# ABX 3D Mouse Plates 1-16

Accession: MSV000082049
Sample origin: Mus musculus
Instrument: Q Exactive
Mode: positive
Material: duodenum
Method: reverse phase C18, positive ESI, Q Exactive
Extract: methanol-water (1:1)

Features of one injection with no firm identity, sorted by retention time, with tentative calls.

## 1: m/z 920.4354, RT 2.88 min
70.066, 100.0 C4H8N+
84.045, 13.5 C4H6NO+
86.097, 32.6 C5H12N+
101.071, 14.3 C4H9N2O+
136.076, 38.0 C8H10NO+
185.092, 15.0 C8H13N2O3+
186.088, 14.7 C7H12N3O3+
213.087, 37.0 C9H13N2O4+
265.118, 19.6 C13H17N2O4+
270.109, 17.4
287.136, 12.8
293.112, 32.3 C12H15N5O4+•
398.167, 14.6
515.247, 37.0 C21H35N6O9+
Assignment: Likely formula C41H61N9O15 ([M+H]+, ion C41H62N9O15+). Class: Polypeptides. (p = 0.90)

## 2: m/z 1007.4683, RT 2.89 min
70.065, 85.3 C4H8N+
86.097, 11.3 C5H12N+
102.055, 11.1 C4H8NO2+
136.076, 21.2 C8H10NO+
185.092, 15.7 C8H13N2O3+
186.088, 13.9 C7H12N3O3+
213.087, 31.5 C9H13N2O4+
223.108, 100.0 C11H15N2O3+
251.103, 36.5 C12H15N2O4+
270.108, 16.0 C11H16N3O5+
287.135, 19.3 C11H19N4O5+
380.146, 20.6
398.168, 16.9
515.247, 36.7
Assignment: Best ion formula, uncertain: C44H67N10O17+. Class: Polypeptides. (p = 0.69)

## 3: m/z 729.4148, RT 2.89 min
70.065, 89.7 C4H8N+
72.081, 12.4 C4H10N+
86.097, 100.0 C5H12N+
167.082, 11.7 C8H11N2O2+
173.129, 10.4 C8H17N2O2+
183.113, 16.6 C9H15N2O2+
212.103, 41.4 C9H14N3O3+
213.088, 14.3 C9H13N2O4+
215.103, 13.5 C9H15N2O4+
232.130, 19.3 C9H18N3O4+
252.134, 16.5 C12H18N3O3+
270.145, 22.9 C12H20N3O4+
312.154, 10.9 C12H20N6O4+•
329.182, 94.6 C14H25N4O5+
Assignment: Best ion formula, uncertain: C32H57N8O11+. (p = 0.61)

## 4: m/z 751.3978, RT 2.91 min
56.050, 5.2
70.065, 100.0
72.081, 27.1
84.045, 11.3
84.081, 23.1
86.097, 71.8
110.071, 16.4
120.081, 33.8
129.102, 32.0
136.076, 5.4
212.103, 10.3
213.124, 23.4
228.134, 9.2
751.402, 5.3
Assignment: Small ions: 136.076 C8H10NO+, 120.081 C8H10N+, 110.071 C5H8N3+, 86.097 C5H12N+, 84.081 C5H10N+, 84.045 C4H6NO+, 72.081 C4H10N+, 70.065 C4H8N+, 56.050 C3H6N+. Commonly read as 120.081 (phenylalanine immonium), 110.071 (histidine immonium), 86.097 (leucine or isoleucine immonium), though other structures fit. Candidate ion formulas, none certain: C33H59N4O15+ (97% of fragment height). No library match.

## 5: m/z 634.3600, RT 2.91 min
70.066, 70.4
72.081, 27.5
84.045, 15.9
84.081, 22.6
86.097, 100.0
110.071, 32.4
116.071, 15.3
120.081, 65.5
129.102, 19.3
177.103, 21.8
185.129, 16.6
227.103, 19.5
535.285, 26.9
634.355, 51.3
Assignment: Small ions: 120.081 C8H10N+, 116.071 C5H10NO2+, 110.071 C5H8N3+, 86.097 C5H12N+, 84.081 C5H10N+, 84.045 C4H6NO+, 72.081 C4H10N+, 70.066 C4H8N+. Commonly read as 120.081 (phenylalanine immonium), 110.071 (histidine immonium), 86.097 (leucine or isoleucine immonium), though other structures fit. Formula: undetermined. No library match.

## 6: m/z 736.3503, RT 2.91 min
70.066, 20.3 C4H8N+
72.081, 100.0 C4H10N+
86.097, 37.5 C5H12N+
120.081, 33.9 C8H10N+
169.097, 7.2 C8H13N2O2+
197.092, 6.3 C9H13N2O3+
201.124, 11.4 C9H17N2O3+
214.119, 28.1 C9H16N3O3+
230.077, 19.8 C8H12N3O5+
295.129, 9.9 C14H19N2O5+
312.119, 9.3 C13H18N3O6+
329.146, 72.1 C13H21N4O6+
343.161, 9.1
414.235, 10.4
Assignment: Likely formula C33H49N7O12 ([M+H]+, ion C33H50N7O12+). (p = 0.72).
Structure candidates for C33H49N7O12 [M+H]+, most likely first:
- CCC(C)C(NC(=O)C(CC(=O)O)NC(=O)C(CC(N)=O)NC(=O)C(N)C(C)C)C(=O)NC(Cc1ccccc1)C(=O)NC(CCC(=O)O)C(=O)O (in silico), p=0.10
- none of these, p=0.90

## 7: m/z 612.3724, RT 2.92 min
70.066, 87.9 C4H8N+
72.081, 39.6 C4H10N+
84.081, 10.5 C5H10N+
86.097, 47.8 C5H12N+
110.071, 13.2 C5H8N3+
127.086, 10.7 C6H11N2O+
129.102, 19.3
155.082, 100.0 C7H11N2O2+
175.108, 13.0 C7H15N2O3+
186.088, 10.5 C7H12N3O3+
215.139, 12.1 C10H19N2O3+
226.155, 13.4 C11H20N3O2+
254.150, 29.5 C12H20N3O3+
428.251, 47.3 C19H34N5O6+
Assignment: Likely formula C28H49N7O8 ([M+H]+, ion C28H50N7O8+). Class: Carboxylic acids and derivatives. A better scan would help confirm this. (p = 0.83)

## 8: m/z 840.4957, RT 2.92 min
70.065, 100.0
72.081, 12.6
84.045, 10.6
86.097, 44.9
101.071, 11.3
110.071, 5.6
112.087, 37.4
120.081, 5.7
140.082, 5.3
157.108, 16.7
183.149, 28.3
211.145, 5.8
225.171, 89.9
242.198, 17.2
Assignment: Small ions: 157.108 C6H13N4O+, 140.082 C6H10N3O+, 120.081 C8H10N+, 112.087 C5H10N3+, 110.071 C5H8N3+, 101.071 C4H9N2O+, 86.097 C5H12N+, 84.045 C4H6NO+, 72.081 C4H10N+, 70.065 C4H8N+. Commonly read as 86.097 (leucine or isoleucine immonium), 70.065 (proline immonium), though other structures fit. Formula: undetermined. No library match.

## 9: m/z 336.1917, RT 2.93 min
70.065, 31.8 C4H8N+
72.081, 7.1 C4H10N+
84.045, 6.4 C4H6NO+
84.081, 5.8 C5H10N+
86.097, 87.6 C5H12N+
110.071, 2.3
120.081, 64.6 C8H10N+
136.076, 8.4 C8H10NO+
143.118, 100.0 C7H15N2O+
166.086, 39.6 C9H12NO2+
171.113, 12.6 C8H15N2O2+
173.092, 17.4 C7H13N2O3+
177.102, 5.0 C10H13N2O+
205.098, 2.8
Assignment: [M+H]+ of C17H25N3O4; a weak lead is Gly-Leu-Phe, CC(C)CC(NC(=O)CN)C(=O)NC(Cc1ccccc1)C(=O)O or something close to it. (p = 0.52).
Structure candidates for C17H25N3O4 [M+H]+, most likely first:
- Gly-Ile-Phe, CCC(C)C(NC(=O)CN)C(=O)NC(Cc1ccccc1)C(=O)O, p=0.22
- Gly-Leu-Phe, CC(C)CC(NC(=O)CN)C(=O)NC(Cc1ccccc1)C(=O)O, p=0.19
- none of these, p=0.59

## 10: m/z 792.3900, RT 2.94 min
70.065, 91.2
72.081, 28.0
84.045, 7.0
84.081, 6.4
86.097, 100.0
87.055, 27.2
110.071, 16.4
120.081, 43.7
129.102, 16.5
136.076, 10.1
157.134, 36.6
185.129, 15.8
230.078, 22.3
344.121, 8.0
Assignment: Small ions: 157.134 C8H17N2O+, 136.076 C8H10NO+, 120.081 C8H10N+, 110.071 C5H8N3+, 87.055 C3H7N2O+, 86.097 C5H12N+, 84.081 C5H10N+, 84.045 C4H6NO+, 72.081 C4H10N+, 70.065 C4H8N+. Commonly read as 120.081 (phenylalanine immonium), 110.071 (histidine immonium), 86.097 (leucine or isoleucine immonium), though other structures fit. Formula: undetermined. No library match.

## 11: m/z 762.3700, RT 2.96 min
70.066, 73.0 C4H8N+
72.081, 50.1 C4H10N+
84.045, 14.9 C4H6NO+
84.081, 6.7 C5H10N+
86.097, 100.0 C5H12N+
102.055, 10.4 C4H8NO2+
104.053, 24.2 C4H10NS+
110.071, 11.7 C5H8N3+
120.081, 12.0 C8H10N+
129.103, 14.5
136.076, 11.6 C8H10NO+
159.092, 12.2 C10H11N2+
185.165, 28.6 C10H21N2O+
213.160, 12.4 C11H21N2O2+
Assignment: Likely formula C32H55N7O12S ([M+H]+, ion C32H56N7O12S+). A better scan would help confirm this. (p = 0.76)

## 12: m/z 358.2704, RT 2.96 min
69.070, 2.7
70.066, 6.1 C4H8N+
72.081, 2.9
84.081, 1.3
86.097, 100.0 C5H12N+
87.100, 2.5
129.102, 2.5
132.102, 1.8
199.181, 36.8 C11H23N2O+
200.184, 2.0
201.124, 1.3
211.105, 1.6
227.176, 10.6 C12H23N2O2+
245.186, 4.1 C12H25N2O3+
Assignment: Likely formula C18H35N3O4 ([M+H]+, ion C18H36N3O4+). (p = 0.99).
Structure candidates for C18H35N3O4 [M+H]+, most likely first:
- Leu-leu-leu, CC(C)CC(N)C(=O)NC(CC(C)C)C(=O)NC(CC(C)C)C(=O)O, p=0.15
- Ile-Ile-Ile, CCC(C)C(N)C(=O)NC(C(=O)NC(C(=O)O)C(C)CC)C(C)CC, p=0.04
- none of these, p=0.81

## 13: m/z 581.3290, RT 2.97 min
70.065, 38.8 C4H8N+
72.081, 15.7 C4H10N+
84.045, 9.9 C4H6NO+
86.097, 44.3 C5H12N+
104.053, 12.7
110.071, 12.3 C5H8N3+
120.081, 13.8 C8H10N+
268.127, 19.2
309.153, 15.1
337.148, 13.5
355.159, 75.8
422.237, 11.9
468.244, 44.3
581.328, 100.0 precursor
Assignment: Best ion formula, uncertain: C27H45N6O8+. This ion alone may not settle the call. (p = 0.81)

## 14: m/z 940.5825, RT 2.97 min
70.066, 33.7 C4H8N+
72.081, 5.6 C4H10N+
84.081, 100.0 C5H10N+
86.097, 40.4 C5H12N+
120.081, 8.8 C8H10N+
129.102, 29.3
143.118, 6.4 C7H15N2O+
155.154, 5.9 C9H19N2+
183.150, 8.1 C10H19N2O+
197.165, 16.9 C11H21N2O+
215.140, 22.4 C10H19N2O3+
228.138, 5.1
381.331, 5.3 C15H41N8O3+
729.902, 5.6
Assignment: Likely formula C43H77N11O12 ([M+H]+, ion C43H78N11O12+). (p = 0.72)

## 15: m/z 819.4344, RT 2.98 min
70.065, 92.1 C4H8N+
72.081, 34.7 C4H10N+
84.081, 11.6 C5H10N+
86.097, 100.0 C5H12N+
120.081, 25.4 C8H10N+
129.102, 11.3
171.113, 23.7 C8H15N2O2+
201.123, 11.9 C9H17N2O3+
353.219, 19.2
463.264, 31.7
515.256, 12.1
578.292, 19.5
645.368, 31.4
819.433, 33.9 precursor
Assignment: Likely formula C35H60N10O11 ([M+Na]+, ion C35H60N10NaO11+). This ion alone may not settle the call. (p = 0.72)
